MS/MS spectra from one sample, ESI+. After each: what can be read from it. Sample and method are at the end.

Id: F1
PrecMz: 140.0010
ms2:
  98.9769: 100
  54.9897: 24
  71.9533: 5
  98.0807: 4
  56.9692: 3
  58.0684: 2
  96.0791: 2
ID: Reads as inorganic or metal-containing ion. (p = 0.80). tR 0.9 min.

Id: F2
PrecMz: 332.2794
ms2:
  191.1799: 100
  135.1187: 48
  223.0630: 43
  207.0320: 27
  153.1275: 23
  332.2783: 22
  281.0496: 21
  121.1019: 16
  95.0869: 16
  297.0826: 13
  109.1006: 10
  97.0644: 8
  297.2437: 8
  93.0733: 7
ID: Small ions: 121.1019 C9H13+, 95.0869 C7H11+. tR 0.9 min.

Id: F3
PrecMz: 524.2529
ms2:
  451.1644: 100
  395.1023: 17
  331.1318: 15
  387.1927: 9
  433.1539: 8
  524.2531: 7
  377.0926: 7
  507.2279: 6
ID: Unassigned. tR 0.9 min.

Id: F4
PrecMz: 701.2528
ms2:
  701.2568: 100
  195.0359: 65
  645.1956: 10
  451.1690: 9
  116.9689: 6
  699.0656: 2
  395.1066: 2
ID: Neutral losses: C4H8 to 645.1956. Ranked ion formulas (unconfirmed): C42H36F3N4OS+ (score 0.35, explains 93%). tR 0.9 min.

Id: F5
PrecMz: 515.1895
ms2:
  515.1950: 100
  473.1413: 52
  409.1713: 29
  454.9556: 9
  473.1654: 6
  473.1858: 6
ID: Ion formula probably C22H38NaO8P2+. Another ion of the same compound would help confirm this. tR 0.9 min.

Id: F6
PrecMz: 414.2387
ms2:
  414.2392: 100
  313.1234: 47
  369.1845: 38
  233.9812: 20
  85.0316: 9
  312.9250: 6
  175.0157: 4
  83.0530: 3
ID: Neutral losses: C2H7N to 369.1845. Ion formula probably C21H33N3NaO4+. Another ion of the same compound would help confirm this. tR 0.9 min.

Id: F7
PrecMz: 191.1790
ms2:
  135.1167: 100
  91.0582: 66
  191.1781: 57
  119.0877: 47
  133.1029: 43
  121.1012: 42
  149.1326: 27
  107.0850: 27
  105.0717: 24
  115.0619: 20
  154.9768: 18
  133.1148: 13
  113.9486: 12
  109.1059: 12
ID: Neutral losses: C3H6 to 149.1326, C4H8 to 135.1167. Small ions: 149.1326 C11H17+, 135.1167 C10H15+, 121.1012 C9H13+. tR 0.9 min.

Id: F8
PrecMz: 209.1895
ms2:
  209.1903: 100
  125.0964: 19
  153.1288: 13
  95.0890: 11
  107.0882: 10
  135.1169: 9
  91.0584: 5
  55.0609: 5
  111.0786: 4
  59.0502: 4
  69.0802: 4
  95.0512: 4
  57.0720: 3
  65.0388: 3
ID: Neutral losses: C4H8 to 153.1288. Assigned ions: 153.1288 C10H17O+, 135.1169 C10H15+, 125.0964 C8H13O+, 65.0388 C5H5+, 59.0502 C3H7O+. Likely formula C14H24O ([M+H]+, ion C14H25O+). (p = 0.77). tR 0.9 min.
Ranked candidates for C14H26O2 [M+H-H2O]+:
  11% 2,4,7,9-Tetramethyl-5-decyne-4,7-diol, CC(C)CC(C)(O)C#CC(C)(O)CC(C)C
  89% not listed

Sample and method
Source given for the study: Homo sapiens/Rattus norvegicus
Method: QTOF positive mode
Study: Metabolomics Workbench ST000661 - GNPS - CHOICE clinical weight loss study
